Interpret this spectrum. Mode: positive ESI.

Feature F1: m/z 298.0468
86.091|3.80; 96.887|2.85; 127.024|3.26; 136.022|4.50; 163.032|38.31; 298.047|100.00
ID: Likely formula C15H11N3S2 ([M+H]+, ion C15H12N3S2+). Confidence 0.89. Retention 2.2 min.

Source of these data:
MS platform: Q Exactive
Sample: run type: blank; method: C18 RP UHPLC, Q Exactive, positive mode
Title: Lab Serum Samples 11122019
Tags: Mouse, serum
